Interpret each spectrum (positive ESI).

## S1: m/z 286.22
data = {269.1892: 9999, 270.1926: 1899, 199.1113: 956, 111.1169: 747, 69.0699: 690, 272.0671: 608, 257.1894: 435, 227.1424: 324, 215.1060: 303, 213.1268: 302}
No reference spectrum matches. No confident formula. Fragments with one fitting formula: 111.1169 C8H15+, 69.0699 C5H9+. Observed at 34.6 min.

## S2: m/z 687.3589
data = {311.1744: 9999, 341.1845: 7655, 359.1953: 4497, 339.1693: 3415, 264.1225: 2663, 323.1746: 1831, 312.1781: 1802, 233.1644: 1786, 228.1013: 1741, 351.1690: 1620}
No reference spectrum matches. No confident formula. Observed at 34.6 min.

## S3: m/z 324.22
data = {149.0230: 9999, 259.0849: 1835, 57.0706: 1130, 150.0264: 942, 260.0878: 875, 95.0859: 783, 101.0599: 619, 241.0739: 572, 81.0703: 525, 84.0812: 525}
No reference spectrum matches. No confident formula. Fragments with one fitting formula: 101.0599 C5H9O2+. Observed at 34.5 min.

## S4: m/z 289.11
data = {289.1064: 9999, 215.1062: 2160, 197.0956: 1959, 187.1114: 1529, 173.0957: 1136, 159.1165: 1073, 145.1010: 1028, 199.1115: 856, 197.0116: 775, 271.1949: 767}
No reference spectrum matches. No confident formula. Fragments with one fitting formula: 159.1165 C12H15+, 145.1010 C11H13+. Observed at 34.6 min.

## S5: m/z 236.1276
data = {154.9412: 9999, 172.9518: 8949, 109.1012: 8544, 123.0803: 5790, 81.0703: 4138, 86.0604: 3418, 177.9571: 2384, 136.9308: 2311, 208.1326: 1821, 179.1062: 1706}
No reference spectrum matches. No confident formula. Fragments with one fitting formula: 123.0803 C8H11O+, 109.1012 C8H13+, 86.0604 C4H8NO+. Observed at 34.6 min.

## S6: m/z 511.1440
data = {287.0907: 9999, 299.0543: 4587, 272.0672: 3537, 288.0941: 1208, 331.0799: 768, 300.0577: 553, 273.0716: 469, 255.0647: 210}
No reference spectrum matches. No confident formula. Observed at 34.6 min.

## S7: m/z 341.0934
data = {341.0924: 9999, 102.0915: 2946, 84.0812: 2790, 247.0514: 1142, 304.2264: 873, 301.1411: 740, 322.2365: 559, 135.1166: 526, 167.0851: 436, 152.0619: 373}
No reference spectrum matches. No confident formula. Fragments with one fitting formula: 135.1166 C10H15+, 102.0915 C5H12NO+. Observed at 34.6 min.

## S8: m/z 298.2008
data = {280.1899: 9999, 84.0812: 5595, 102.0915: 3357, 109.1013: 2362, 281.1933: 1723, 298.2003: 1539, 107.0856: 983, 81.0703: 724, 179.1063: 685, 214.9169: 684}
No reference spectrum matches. No confident formula. Fragments with one fitting formula: 109.1013 C8H13+, 107.0856 C8H11+, 102.0915 C5H12NO+. Observed at 34.4 min.

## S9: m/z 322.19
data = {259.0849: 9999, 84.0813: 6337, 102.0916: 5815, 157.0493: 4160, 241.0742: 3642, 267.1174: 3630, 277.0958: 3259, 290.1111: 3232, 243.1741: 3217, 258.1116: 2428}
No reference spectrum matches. No confident formula. Fragments with one fitting formula: 102.0916 C5H12NO+. Observed at 34.5 min.

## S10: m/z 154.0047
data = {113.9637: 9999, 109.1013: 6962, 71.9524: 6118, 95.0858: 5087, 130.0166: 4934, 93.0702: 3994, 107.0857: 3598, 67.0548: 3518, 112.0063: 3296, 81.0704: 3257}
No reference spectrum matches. No confident formula. Observed at 34.6 min.

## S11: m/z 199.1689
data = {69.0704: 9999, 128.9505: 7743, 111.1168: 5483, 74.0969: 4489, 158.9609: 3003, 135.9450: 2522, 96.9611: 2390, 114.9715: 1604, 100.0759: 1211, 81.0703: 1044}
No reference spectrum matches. No confident formula. Fragments with one fitting formula: 111.1168 C8H15+. Observed at 34.6 min.

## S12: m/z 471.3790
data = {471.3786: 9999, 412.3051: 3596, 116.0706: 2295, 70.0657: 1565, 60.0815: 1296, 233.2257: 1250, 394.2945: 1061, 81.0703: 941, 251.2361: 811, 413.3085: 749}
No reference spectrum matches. No confident formula. Fragments with one fitting formula: 116.0706 C5H10NO2+. Observed at 34.4 min.

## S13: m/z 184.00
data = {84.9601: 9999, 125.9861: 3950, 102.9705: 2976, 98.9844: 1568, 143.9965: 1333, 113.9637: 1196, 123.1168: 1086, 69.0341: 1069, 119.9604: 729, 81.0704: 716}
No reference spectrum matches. No confident formula. Observed at 34.4 min.

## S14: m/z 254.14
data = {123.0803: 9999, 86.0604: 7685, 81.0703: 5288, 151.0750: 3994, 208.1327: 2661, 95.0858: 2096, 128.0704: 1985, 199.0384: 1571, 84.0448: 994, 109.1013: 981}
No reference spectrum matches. No confident formula. Fragments with one fitting formula: 128.0704 C6H10NO2+, 123.0803 C8H11O+, 109.1013 C8H13+, 95.0858 C7H11+. Observed at 34.4 min.

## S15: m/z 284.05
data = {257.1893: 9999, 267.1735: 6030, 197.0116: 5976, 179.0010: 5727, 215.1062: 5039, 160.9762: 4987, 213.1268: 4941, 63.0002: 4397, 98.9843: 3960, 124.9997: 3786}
Reads as calcium adduct ion (CaC12H17O3Cl+). Observed at 34.4 min.

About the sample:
Organism or sample type: Aspergillus wentii
Acquired on: Q Exactive
Dataset: FAC-MS A terreus
Tags: FAC-MS
MassIVE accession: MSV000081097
